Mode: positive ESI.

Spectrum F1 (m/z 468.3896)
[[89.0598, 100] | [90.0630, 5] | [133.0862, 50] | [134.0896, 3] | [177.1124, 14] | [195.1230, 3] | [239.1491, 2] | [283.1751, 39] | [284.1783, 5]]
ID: C24H54NO7+; most likely C24H50O7 as [M+NH4]+. No structure assigned. Likely class: Organooxygen compounds. Observed at 5.9 min.
Peak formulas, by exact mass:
- m/z 283.1751 C12H27O7+
Possible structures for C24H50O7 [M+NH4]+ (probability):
- Hexaethylene glycol monododecyl ether, CCCCCCCCCCCCOCCOCCOCCOCCOCCOCCO 0.15
- CCCCCCCCCCC(C)OCCOCCOCCOCCOCCOCCO (in silico) 0.05
- CCCCCCCC(CCCC)OCCOCCOCCOCCOCCOCCO 0.04
- something else 0.76

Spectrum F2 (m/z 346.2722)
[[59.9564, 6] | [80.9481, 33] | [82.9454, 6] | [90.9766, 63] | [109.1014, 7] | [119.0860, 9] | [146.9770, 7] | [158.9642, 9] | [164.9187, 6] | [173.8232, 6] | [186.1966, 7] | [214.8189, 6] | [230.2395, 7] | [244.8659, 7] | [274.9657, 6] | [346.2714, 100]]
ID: The ion is C20H37NNaO2+. Another ion of the same compound would help confirm this. Observed at 5.9 min.

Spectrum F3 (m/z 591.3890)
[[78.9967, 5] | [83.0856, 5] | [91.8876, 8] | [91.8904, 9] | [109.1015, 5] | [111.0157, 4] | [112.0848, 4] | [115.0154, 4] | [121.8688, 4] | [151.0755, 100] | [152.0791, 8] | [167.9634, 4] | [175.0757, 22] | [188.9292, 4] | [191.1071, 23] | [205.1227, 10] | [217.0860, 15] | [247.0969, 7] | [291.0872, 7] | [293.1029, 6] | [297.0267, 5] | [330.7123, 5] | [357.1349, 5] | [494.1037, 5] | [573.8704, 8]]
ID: Tentative composition C34H55O8+. Observed at 5.9 min.
Peak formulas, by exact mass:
- m/z 293.1029 C15H17O6+
- m/z 291.0872 C15H15O6+
- m/z 247.0969 C14H15O4+
- m/z 217.0860 C13H13O3+
- m/z 205.1227 C13H17O2+
- m/z 191.1071 C12H15O2+
- m/z 175.0757 C11H11O2+
- m/z 151.0755 C9H11O2+
- m/z 109.1015 C8H13+
- m/z 83.0856 C6H11+

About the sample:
Species: Mus musculus
Instrument: Q Exactive
Study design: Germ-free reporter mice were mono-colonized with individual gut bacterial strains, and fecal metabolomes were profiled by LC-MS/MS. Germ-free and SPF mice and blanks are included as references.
This injection: material: feces; treatment: mono-colonized with Bifidobacterium longum
Study: Mono-Colonized GF Reporter Mice
